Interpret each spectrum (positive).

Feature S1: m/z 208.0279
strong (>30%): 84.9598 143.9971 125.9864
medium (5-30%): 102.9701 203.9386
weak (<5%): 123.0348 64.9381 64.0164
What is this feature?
Reads as inorganic or metal-containing ion. It comes off at 0.9 min.

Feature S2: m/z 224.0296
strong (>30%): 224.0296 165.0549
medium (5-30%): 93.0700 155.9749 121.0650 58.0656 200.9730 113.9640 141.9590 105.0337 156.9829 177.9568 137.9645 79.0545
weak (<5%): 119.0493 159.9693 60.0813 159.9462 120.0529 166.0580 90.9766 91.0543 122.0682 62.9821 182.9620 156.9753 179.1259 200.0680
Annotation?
Formula: undetermined. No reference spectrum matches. It comes off at 1.8 min.

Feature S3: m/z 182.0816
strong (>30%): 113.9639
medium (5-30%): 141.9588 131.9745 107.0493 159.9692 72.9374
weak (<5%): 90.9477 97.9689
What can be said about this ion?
Ion formula probably C9H12NO3+. This spectrum alone may not be enough to confirm it. Much of the strong signal is not assigned to this ion. It comes off at 2.1 min.

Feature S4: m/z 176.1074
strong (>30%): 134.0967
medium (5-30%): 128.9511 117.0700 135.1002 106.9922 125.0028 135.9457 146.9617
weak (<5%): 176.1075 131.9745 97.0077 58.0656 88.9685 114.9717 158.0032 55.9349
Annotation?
Ion formula probably C11H14NO+. It comes off at 2.4 min.
Annotated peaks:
  117.0700: C9H9+ (loss of C2H5NO)
  134.0967: C9H12N+ (loss of C2H2O)
  176.1075: C11H14NO+ precursor

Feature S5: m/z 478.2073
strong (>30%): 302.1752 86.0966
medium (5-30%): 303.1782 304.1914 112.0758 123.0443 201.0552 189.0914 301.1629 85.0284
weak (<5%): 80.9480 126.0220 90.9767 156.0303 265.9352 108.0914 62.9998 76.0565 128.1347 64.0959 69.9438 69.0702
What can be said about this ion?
Ion formula probably C24H32NO9+. It comes off at 3.5 min.
Annotated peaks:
  85.0284: C4H5O2+
  86.0966: C5H12N+
  112.0758: C6H10NO+
  123.0443: C7H7O2+
  156.0303: C6H6NO4+
  189.0914: C12H13O2+
  201.0552: C12H9O3+
  302.1752: C18H24NO3+
  304.1914: C18H26NO3+

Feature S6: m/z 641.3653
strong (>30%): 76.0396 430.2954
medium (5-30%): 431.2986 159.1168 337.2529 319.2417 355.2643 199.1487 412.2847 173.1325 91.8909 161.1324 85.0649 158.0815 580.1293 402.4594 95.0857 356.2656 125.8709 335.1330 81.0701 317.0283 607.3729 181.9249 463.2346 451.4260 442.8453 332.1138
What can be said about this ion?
Ion formula probably C32H53N2O11+. It comes off at 3.8 min.
Annotated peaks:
  76.0396: C2H6NO2+
  81.0701: C6H9+
  85.0649: C5H9O+
  95.0857: C7H11+
  158.0815: C7H12NO3+
  159.1168: C12H15+
  161.1324: C12H17+
  173.1325: C13H17+
  199.1487: C15H19+
  319.2417: C24H31+
  332.1138: C17H18NO6+
  337.2529: C24H33O+
  355.2643: C24H35O2+
  412.2847: C26H38NO3+
  430.2954: C26H40NO4+
  463.2346: C25H35O8+

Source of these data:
Organism: Homo sapiens
Mass spectrometer: Q Exactive
Study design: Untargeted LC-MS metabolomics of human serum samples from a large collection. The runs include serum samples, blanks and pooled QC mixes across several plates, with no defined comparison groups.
This injection: material: serum
Data set: U19 T1000 Serum Untargeted Metabolomics
Tags: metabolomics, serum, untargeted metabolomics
